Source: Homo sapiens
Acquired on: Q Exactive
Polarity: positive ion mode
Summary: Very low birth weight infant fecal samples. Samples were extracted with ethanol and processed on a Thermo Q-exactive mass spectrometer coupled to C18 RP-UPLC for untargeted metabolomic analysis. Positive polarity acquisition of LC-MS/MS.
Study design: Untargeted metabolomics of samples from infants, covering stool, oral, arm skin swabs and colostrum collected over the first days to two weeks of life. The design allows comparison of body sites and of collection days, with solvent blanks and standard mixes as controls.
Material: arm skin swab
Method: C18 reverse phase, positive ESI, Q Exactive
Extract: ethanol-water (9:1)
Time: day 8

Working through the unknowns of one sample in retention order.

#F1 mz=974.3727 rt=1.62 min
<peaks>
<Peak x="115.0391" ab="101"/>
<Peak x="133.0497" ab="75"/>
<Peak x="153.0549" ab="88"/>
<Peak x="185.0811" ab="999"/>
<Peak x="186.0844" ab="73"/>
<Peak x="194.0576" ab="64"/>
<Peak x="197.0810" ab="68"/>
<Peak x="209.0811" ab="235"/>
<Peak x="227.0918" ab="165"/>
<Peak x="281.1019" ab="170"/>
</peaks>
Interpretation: Tentative composition C40H64NO26+.
Peak formulas, by exact mass: 115.0391 C5H7O3+; 133.0497 C5H9O4+; 153.0549 C8H9O3+; 185.0811 C9H13O4+; 197.0810 C10H13O4+; 209.0811 C11H13O4+; 227.0918 C11H15O5+; 281.1019 C14H17O6+

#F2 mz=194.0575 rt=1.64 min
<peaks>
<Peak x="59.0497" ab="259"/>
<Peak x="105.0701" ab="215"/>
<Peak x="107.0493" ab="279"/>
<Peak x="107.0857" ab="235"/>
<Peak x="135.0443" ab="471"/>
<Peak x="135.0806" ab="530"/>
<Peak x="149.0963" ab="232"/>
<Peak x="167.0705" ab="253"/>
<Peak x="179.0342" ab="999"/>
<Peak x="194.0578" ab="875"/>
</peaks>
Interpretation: Fragments with one fitting formula: 59.0497 C3H7O+. Formula: undetermined. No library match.

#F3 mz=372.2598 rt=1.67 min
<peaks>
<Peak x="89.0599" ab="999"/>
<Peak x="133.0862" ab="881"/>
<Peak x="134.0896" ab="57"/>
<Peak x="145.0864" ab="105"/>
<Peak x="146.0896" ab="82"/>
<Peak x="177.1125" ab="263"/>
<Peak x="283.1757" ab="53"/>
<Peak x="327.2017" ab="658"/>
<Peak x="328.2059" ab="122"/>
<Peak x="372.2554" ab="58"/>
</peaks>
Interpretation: Ion C16H38NO8+, likely [M+NH4]+ of C16H34O8; structure open.
Ranked candidates for C16H34O8 [M+NH4]+: CCOCCOCCOCCOCCOCCOCCOCCO (30%); CCC(O)COCCOCCOCCOCCOCCOCCO (5%); something else (65%)
Peak formulas, by exact mass: 89.0599 C4H9O2+; 133.0862 C6H13O3+; 145.0864 C7H13O3+; 177.1125 C8H17O4+; 283.1757 C12H27O7+ loss of C4H11NO; 327.2017 C14H31O8+ loss of C2H7N; 372.2554 C16H38NO8+ precursor

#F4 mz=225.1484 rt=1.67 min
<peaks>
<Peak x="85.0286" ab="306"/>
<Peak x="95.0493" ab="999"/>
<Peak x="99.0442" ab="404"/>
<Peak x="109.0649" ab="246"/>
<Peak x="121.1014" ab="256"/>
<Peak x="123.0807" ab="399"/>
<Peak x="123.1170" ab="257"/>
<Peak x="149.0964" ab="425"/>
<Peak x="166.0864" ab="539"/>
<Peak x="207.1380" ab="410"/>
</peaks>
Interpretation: Ion C13H21O3+, likely [M+H]+ of C13H20O3; structure open.
Peak formulas, by exact mass: 85.0286 C4H5O2+; 95.0493 C6H7O+; 99.0442 C5H7O2+; 109.0649 C7H9O+; 123.1170 C9H15+; 149.0964 C10H13O+ loss of C3H8O2; 207.1380 C13H19O2+ loss of H2O

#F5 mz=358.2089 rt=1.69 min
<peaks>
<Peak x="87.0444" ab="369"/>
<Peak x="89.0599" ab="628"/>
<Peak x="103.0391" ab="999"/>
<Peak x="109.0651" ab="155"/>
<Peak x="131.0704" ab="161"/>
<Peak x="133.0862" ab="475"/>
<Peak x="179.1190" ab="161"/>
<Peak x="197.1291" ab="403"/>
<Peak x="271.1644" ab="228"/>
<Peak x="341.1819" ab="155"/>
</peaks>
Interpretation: Tentative composition C15H28N5O5+.
Peak formulas, by exact mass: 87.0444 C4H7O2+; 89.0599 C4H9O2+; 103.0391 C4H7O3+; 109.0651 C7H9O+; 131.0704 C6H11O3+; 133.0862 C6H13O3+; 179.1190 C10H15N2O+; 197.1291 C10H17N2O2+; 341.1819 C15H25N4O5+ loss of NH3

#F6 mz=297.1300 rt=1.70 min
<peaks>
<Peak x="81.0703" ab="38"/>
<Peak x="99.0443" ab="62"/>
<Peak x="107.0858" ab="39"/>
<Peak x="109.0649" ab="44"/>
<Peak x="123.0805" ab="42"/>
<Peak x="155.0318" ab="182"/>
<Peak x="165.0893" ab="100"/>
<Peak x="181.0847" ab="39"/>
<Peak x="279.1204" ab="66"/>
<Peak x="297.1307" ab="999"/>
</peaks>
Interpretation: Ion C13H22NaO6+, likely [M+Na]+ of C13H22O6; structure open.
Peak formulas, by exact mass: 81.0703 C6H9+; 99.0443 C5H7O2+; 107.0858 C8H11+; 109.0649 C7H9O+; 155.0318 C5H8NaO4+; 165.0893 C8H14NaO2+; 181.0847 C8H14NaO3+; 279.1204 C13H20NaO5+ loss of H2O; 297.1307 C13H22NaO6+ precursor

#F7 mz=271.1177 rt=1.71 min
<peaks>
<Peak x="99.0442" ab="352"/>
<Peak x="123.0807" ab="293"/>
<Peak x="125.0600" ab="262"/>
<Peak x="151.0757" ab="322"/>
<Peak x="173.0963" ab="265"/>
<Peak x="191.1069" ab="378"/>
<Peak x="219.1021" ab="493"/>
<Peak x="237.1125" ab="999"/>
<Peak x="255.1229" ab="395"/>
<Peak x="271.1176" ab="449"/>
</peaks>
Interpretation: Tentative composition C13H19O6+.
Peak formulas, by exact mass: 99.0442 C5H7O2+; 125.0600 C7H9O2+; 151.0757 C9H11O2+; 173.0963 C12H13O+ loss of CH6O5; 191.1069 C12H15O2+ loss of CH4O4; 271.1176 C13H19O6+ precursor

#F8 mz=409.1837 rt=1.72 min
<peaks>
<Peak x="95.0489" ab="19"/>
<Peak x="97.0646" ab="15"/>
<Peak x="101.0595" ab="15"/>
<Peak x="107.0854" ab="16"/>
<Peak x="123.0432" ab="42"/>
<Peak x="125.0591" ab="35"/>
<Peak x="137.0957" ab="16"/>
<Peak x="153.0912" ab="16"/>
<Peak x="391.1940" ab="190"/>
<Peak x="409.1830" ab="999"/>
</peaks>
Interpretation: Fragments with one fitting formula: 107.0854 C8H11+. Formula: undetermined. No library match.

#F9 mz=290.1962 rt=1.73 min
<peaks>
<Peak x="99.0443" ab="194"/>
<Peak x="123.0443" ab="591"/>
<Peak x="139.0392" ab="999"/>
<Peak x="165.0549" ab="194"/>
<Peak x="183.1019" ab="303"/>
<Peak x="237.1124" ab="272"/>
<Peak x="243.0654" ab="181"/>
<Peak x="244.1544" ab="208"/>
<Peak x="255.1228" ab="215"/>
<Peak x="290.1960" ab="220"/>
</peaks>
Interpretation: Tentative composition C14H28NO5+. This scan alone may not settle the call.
Peak formulas, by exact mass: 99.0443 C5H7O2+; 123.0443 C7H7O2+; 139.0392 C7H7O3+; 244.1544 C12H22NO4+ loss of C2H6O; 290.1960 C14H28NO5+ precursor

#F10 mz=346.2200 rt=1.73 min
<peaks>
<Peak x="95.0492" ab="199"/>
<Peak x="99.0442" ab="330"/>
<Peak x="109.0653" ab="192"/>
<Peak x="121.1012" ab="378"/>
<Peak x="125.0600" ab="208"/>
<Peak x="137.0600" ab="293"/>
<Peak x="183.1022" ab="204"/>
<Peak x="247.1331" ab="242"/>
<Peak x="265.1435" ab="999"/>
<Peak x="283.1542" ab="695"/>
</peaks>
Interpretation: Tentative composition C17H32NO6+.
Peak formulas, by exact mass: 95.0492 C6H7O+; 99.0442 C5H7O2+; 109.0653 C7H9O+; 125.0600 C7H9O2+; 137.0600 C8H9O2+; 183.1022 C10H15O3+; 247.1331 C15H19O3+ loss of C2H13NO3; 265.1435 C15H21O4+ loss of C2H11NO2; 283.1542 C15H23O5+ loss of C2H9NO

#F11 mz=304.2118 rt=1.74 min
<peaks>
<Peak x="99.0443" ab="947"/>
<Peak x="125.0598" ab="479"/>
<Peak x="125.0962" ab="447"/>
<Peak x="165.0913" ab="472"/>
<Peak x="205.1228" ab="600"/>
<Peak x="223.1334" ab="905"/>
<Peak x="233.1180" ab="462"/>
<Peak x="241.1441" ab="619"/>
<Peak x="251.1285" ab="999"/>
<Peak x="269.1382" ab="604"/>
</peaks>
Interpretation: Tentative composition C15H30NO5+. This ion alone may not settle the call.
Peak formulas, by exact mass: 99.0443 C5H7O2+; 125.0598 C7H9O2+; 165.0913 C10H13O2+; 205.1228 C13H17O2+ loss of C2H13NO3; 223.1334 C13H19O3+ loss of C2H11NO2; 241.1441 C13H21O4+ loss of C2H9NO

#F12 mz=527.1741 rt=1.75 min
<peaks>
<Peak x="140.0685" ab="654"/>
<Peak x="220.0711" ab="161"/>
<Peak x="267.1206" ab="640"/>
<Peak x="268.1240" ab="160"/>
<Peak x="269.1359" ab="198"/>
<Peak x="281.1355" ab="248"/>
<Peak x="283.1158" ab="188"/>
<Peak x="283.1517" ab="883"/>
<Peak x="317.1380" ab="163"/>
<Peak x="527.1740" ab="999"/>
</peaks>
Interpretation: Tentative composition C22H32NaO13+.
Peak formulas, by exact mass: 220.0711 C10H13NaO4+•; 267.1206 C12H20NaO5+; 269.1359 C12H22NaO5+; 281.1355 C13H22NaO5+; 283.1158 C12H20NaO6+; 283.1517 C13H24NaO5+; 527.1740 C22H32NaO13+ precursor

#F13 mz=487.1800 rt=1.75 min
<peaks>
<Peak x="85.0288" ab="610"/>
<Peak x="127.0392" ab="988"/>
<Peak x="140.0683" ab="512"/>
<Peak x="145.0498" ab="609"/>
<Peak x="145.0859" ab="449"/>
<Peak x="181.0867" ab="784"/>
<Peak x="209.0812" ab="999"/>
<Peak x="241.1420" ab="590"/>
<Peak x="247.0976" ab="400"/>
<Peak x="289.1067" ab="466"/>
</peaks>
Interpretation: Ion C22H31O12+, likely [M+H]+ of C22H30O12; structure open.
Peak formulas, by exact mass: 85.0288 C4H5O2+; 127.0392 C6H7O3+; 145.0498 C6H9O4+; 145.0859 C7H13O3+; 181.0867 C10H13O3+; 209.0812 C11H13O4+; 247.0976 C14H15O4+; 289.1067 C16H17O5+

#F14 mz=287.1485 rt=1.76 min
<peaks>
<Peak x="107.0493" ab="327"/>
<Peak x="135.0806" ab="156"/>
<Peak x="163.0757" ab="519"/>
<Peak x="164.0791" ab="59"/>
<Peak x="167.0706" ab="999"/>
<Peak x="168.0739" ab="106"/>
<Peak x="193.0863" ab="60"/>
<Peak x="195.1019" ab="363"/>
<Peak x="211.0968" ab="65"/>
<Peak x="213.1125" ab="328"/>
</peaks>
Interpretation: Ion C14H23O6+, likely [M+H]+ of C14H22O6; structure open.
Ranked candidates for C14H22O6 [M+H]+: COc1cc(CCCO)cc(OC)c1OC(CO)CO (14%); something else (86%)
Peak formulas, by exact mass: 107.0493 C7H7O+; 167.0706 C9H11O3+; 193.0863 C11H13O3+ loss of C3H10O3; 195.1019 C11H15O3+ loss of C3H8O3; 211.0968 C11H15O4+ loss of C3H8O2; 213.1125 C11H17O4+ loss of C3H6O2

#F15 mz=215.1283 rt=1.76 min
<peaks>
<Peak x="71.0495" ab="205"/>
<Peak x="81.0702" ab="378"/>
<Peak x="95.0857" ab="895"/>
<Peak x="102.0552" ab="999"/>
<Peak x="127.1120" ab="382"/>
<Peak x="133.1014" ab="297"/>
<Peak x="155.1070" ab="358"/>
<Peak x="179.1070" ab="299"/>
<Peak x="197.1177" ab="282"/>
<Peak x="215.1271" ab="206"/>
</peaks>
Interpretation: Tentative composition C11H19O4+.
Peak formulas, by exact mass: 71.0495 C4H7O+; 81.0702 C6H9+; 95.0857 C7H11+; 127.1120 C8H15O+ loss of C3H4O3; 133.1014 C10H13+ loss of CH6O4; 155.1070 C9H15O2+ loss of C2H4O2; 179.1070 C11H15O2+ loss of 2 H2O; 197.1177 C11H17O3+ loss of H2O; 215.1271 C11H19O4+ precursor

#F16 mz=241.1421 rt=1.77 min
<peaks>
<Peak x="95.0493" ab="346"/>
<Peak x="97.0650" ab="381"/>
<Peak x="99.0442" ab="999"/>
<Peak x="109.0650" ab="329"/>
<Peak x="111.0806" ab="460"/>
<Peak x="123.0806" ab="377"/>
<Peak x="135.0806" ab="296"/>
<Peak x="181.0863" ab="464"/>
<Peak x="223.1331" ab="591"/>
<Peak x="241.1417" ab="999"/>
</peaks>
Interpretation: Tentative formulas, best first: C13H21O4+ 0.87. The first would be C13H20O4 as [M+H]+. If C13H21O4+: fragments: 223.1331 C13H19O3+, 181.0863 C10H13O3+, 111.0806 C7H11O+, 109.0650 C7H9O+, 99.0442 C5H7O2+, 97.0650 C6H9O+, 95.0493 C6H7O+. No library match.

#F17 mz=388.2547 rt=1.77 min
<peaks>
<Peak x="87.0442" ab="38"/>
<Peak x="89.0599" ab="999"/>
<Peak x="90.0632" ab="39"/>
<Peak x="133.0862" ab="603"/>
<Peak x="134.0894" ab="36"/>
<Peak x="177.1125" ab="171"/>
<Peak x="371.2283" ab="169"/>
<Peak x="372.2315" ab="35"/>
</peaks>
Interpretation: Likely Octaethylene glycol, OCCOCCOCCOCCOCCOCCOCCOCCO (C16H34O9, [M+NH4]+).
Ranked candidates for C16H34O9 [M+NH4]+: Octaethylene glycol, OCCOCCOCCOCCOCCOCCOCCOCCO (90%); something else (10%)
Peak formulas, by exact mass: 89.0599 C4H9O2+ (*CCOCCO); 133.0862 C6H13O3+ (*CCOCCOCCO); 177.1125 C8H17O4+ (*CCOCCOCCOCCO); 371.2283 C16H35O9+ loss of NH3

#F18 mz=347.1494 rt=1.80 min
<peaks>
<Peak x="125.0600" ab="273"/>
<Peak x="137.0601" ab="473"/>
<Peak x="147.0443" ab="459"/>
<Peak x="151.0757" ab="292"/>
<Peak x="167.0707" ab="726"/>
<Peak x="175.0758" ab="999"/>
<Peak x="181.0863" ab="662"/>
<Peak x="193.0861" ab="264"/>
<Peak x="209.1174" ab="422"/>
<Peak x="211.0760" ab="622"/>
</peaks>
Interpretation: Formula: undetermined. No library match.

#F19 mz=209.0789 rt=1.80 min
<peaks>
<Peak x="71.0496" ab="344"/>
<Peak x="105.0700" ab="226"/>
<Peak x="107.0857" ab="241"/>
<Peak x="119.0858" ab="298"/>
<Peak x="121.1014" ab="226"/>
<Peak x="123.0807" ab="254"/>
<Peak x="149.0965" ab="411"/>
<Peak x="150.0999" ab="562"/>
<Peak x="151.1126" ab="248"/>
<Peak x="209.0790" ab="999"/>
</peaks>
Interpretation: Ion C9H14NaO4+, likely [M+Na]+ of C9H14O4; structure open. This ion alone may not settle the call.
Peak formulas, by exact mass: 71.0496 C4H7O+; 105.0700 C8H9+; 107.0857 C8H11+; 209.0790 C9H14NaO4+ precursor

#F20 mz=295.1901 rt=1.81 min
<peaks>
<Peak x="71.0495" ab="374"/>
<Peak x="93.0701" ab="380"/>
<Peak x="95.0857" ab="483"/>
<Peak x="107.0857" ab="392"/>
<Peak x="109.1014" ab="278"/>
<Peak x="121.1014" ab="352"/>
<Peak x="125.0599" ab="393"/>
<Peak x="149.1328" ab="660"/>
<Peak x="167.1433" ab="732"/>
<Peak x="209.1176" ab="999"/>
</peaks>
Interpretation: Ion C17H27O4+, likely [M+H]+ of C17H26O4; structure open.
Peak formulas, by exact mass: 71.0495 C4H7O+; 93.0701 C7H9+; 95.0857 C7H11+; 107.0857 C8H11+; 109.1014 C8H13+; 125.0599 C7H9O2+; 149.1328 C11H17+; 167.1433 C11H19O+; 209.1176 C12H17O3+ loss of C5H10O

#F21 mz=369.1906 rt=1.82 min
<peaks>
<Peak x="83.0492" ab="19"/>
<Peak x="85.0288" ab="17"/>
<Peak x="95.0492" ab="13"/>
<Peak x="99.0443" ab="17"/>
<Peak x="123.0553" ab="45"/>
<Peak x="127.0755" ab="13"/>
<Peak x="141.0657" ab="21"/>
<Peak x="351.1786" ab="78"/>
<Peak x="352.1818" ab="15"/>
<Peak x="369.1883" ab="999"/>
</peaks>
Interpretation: Losses from the precursor: H2O to 351.1786. Fragments with one fitting formula: 141.0657 C6H9N2O2+, 85.0288 C4H5O2+. Tentative formulas, best first: C13H30N4O6P+ 0.30. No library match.

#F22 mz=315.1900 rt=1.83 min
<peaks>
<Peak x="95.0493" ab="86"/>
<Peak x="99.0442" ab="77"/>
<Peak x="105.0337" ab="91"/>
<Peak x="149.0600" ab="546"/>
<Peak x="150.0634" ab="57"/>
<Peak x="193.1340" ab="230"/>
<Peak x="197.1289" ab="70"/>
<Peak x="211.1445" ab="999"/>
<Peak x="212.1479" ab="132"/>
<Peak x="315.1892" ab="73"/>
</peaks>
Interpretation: Tentative formulas, best first: C15H27N2O5+ 0.62. The first would be C15H26N2O5 as [M+H]+. If C15H27N2O5+: fragment formulas: 211.1445 C11H19N2O2+, 197.1289 C10H17N2O2+, 193.1340 C11H17N2O+, 149.0600 C9H9O2+, 105.0337 C7H5O+, 99.0442 C5H7O2+, 95.0493 C6H7O+. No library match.

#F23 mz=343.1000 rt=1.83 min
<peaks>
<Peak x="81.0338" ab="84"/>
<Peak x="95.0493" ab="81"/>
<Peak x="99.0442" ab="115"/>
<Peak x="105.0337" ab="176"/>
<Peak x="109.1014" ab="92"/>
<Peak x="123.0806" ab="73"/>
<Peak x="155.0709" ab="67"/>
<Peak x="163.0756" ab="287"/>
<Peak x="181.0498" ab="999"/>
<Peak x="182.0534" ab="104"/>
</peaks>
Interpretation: Tentative composition C15H19O9+.
Ranked candidates: COc1cc(C(=O)OCC2OC(O)C(O)C(O)C2O)cc(OC)c1O as [M+H-H2O]+ (44%); Benzoic acid + 1O, 2MeO, O-Hex, COc1cc(C(=O)OC2OC(CO)C(O)C(O)C2O)cc(OC)c1O as [M+H-H2O]+ (5%); COc1cc2cc(OC)c1OC1OC(COC2=O)C(O)C(O)C1O as [M+H]+ (3%); something else (48%)
Peak formulas, by exact mass: 81.0338 C5H5O+; 95.0493 C6H7O+; 99.0442 C5H7O2+; 105.0337 C7H5O+; 109.1014 C8H13+; 155.0709 C8H11O3+; 163.0756 C10H11O2+; 181.0498 C9H9O4+

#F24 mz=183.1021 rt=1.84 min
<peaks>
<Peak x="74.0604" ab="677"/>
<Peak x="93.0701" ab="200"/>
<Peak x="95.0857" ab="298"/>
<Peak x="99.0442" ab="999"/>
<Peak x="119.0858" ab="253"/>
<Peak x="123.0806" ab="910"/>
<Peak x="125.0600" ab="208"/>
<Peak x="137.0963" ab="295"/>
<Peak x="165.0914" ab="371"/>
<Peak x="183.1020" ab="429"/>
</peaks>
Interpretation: Ion C10H15O3+, likely [M+H]+ of C10H14O3; structure open.
Peak formulas, by exact mass: 93.0701 C7H9+ loss of C3H6O3; 95.0857 C7H11+ loss of C3H4O3; 99.0442 C5H7O2+ loss of C5H8O; 119.0858 C9H11+ loss of CH2O2 + H2O; 125.0600 C7H9O2+ loss of C3H6O; 137.0963 C9H13O+ loss of CH2O2; 165.0914 C10H13O2+ loss of H2O; 183.1020 C10H15O3+ precursor

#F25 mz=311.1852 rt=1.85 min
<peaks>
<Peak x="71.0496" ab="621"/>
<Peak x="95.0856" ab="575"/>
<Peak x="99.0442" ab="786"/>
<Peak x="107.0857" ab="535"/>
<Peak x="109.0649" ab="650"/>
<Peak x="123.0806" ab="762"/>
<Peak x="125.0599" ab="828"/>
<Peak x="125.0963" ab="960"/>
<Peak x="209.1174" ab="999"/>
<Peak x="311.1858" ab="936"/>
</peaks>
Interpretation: Tentative composition C15H28NaO5+. This ion alone may not settle the call.
Peak formulas, by exact mass: 71.0496 C4H7O+; 95.0856 C7H11+; 99.0442 C5H7O2+; 107.0857 C8H11+; 109.0649 C7H9O+; 125.0599 C7H9O2+; 209.1174 C12H17O3+; 311.1858 C15H28NaO5+ precursor

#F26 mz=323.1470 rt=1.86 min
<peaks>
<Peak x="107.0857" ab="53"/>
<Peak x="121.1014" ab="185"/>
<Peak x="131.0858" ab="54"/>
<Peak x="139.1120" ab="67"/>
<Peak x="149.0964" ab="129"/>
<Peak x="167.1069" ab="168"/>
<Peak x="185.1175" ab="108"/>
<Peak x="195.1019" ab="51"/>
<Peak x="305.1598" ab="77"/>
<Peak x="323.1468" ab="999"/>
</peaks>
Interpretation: Ion C15H24NaO6+, likely [M+Na]+ of C15H24O6; structure open.
Peak formulas, by exact mass: 107.0857 C8H11+; 131.0858 C10H11+; 139.1120 C9H15O+; 149.0964 C10H13O+; 167.1069 C10H15O2+; 185.1175 C10H17O3+; 195.1019 C11H15O3+; 323.1468 C15H24NaO6+ precursor

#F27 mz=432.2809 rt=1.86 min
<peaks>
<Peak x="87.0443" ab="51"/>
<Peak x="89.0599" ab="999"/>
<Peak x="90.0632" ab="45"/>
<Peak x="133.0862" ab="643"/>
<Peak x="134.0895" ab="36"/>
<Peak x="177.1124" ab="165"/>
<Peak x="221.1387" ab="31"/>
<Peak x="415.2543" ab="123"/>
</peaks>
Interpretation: Likely Nonaethylene glycol, OCCOCCOCCOCCOCCOCCOCCOCCOCCO (C18H38O10, [M+NH4]+).
Ranked candidates for C18H38O10 [M+NH4]+: Nonaethylene glycol, OCCOCCOCCOCCOCCOCCOCCOCCOCCO (88%); something else (12%)
Peak formulas, by exact mass: 87.0443 C4H7O2+; 89.0599 C4H9O2+ (*CCOCCO); 133.0862 C6H13O3+ (*CCOCCOCCO); 177.1124 C8H17O4+ (*CCOCCOCCOCCO); 415.2543 C18H39O10+ loss of NH3

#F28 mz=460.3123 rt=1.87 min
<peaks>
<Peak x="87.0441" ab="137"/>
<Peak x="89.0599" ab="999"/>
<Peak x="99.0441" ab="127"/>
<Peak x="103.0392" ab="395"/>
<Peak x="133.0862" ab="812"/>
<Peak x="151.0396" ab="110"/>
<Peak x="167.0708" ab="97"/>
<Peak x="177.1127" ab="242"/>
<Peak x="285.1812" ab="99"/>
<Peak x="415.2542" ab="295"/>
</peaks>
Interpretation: Ion C20H46NO10+, likely [M+NH4]+ of C20H42O10; structure open.
Ranked candidates for C20H42O10 [M+NH4]+: PEG-10EO, CCOCCOCCOCCOCCOCCOCCOCCOCCOCCO (54%); something else (46%)
Peak formulas, by exact mass: 87.0441 C4H7O2+; 89.0599 C4H9O2+; 99.0441 C5H7O2+; 103.0392 C4H7O3+; 133.0862 C6H13O3+; 151.0396 C8H7O3+; 167.0708 C9H11O3+; 177.1127 C8H17O4+; 415.2542 C18H39O10+ loss of C2H7N

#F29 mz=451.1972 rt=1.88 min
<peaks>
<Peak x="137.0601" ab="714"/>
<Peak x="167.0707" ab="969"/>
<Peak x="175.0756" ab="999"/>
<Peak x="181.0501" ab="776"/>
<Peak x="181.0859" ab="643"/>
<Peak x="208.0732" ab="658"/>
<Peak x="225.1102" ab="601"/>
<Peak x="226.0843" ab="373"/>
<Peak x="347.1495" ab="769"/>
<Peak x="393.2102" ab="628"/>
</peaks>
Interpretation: Ion C23H31O9+, likely [M+H]+ of C23H30O9; structure open.
Peak formulas, by exact mass: 137.0601 C8H9O2+; 167.0707 C9H11O3+; 175.0756 C11H11O2+; 181.0501 C9H9O4+; 181.0859 C10H13O3+; 208.0732 C11H12O4+•; 226.0843 C11H14O5+•; 347.1495 C19H23O6+

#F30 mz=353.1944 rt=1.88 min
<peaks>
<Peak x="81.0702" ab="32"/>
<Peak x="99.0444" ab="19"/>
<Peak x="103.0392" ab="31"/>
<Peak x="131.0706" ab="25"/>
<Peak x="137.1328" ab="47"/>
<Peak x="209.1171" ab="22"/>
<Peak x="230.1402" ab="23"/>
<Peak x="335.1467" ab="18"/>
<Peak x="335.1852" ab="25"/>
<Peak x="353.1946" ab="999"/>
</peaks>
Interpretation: Tentative composition C17H30NaO6+. This scan alone may not settle the call.
Peak formulas, by exact mass: 81.0702 C6H9+; 99.0444 C5H7O2+; 103.0392 C4H7O3+; 131.0706 C6H11O3+; 137.1328 C10H17+; 209.1171 C12H17O3+; 335.1852 C17H28NaO5+ loss of H2O; 353.1946 C17H30NaO6+ precursor

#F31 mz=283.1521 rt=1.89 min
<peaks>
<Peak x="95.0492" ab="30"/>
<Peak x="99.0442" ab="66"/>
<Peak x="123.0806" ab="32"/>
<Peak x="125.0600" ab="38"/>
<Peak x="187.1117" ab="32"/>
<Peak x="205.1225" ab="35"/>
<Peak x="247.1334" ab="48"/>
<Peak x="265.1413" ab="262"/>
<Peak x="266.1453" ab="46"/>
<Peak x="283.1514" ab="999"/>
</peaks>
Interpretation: Losses from the precursor: H2O to 265.1413. Tentative formulas, best first: C13H24NaO5+ 0.15. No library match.

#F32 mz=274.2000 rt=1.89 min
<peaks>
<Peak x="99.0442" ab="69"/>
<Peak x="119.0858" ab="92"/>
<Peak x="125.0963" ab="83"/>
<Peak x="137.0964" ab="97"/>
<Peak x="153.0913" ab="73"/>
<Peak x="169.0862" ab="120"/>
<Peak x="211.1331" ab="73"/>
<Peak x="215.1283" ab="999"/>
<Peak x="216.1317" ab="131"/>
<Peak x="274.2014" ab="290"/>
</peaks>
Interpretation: Ion C14H28NO4+, likely [M]+ of C14H28NO4; structure open.
Ranked candidates for C14H28NO4 [M]+: 2-(8-carboxyoctanoyloxy)ethyl-trimethylazanium, C[N+](C)(C)CCOC(=O)CCCCCCCC(=O)O (in silico) (11%); something else (89%)
Peak formulas, by exact mass: 99.0442 C5H7O2+; 119.0858 C9H11+; 137.0964 C9H13O+; 211.1331 C12H19O3+ loss of C2H9NO; 215.1283 C11H19O4+ loss of C3H9N; 274.2014 C14H28NO4+ precursor

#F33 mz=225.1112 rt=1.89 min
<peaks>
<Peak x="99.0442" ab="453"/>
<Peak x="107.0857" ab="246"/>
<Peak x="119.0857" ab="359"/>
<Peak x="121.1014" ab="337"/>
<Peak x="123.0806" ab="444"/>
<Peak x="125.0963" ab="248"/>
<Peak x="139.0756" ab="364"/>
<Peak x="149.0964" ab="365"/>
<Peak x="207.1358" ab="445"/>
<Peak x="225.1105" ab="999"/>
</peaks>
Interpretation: Fragments with one fitting formula: 119.0857 C9H11+, 107.0857 C8H11+. Formula: undetermined. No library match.

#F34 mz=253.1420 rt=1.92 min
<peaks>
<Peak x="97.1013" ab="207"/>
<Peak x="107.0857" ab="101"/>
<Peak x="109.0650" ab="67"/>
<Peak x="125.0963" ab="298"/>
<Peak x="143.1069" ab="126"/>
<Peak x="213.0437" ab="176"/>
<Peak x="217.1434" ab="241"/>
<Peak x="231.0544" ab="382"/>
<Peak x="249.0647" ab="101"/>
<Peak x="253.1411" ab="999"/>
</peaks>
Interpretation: Fragments with one fitting formula: 107.0857 C8H11+, 97.1013 C7H13+. Formula: undetermined. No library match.
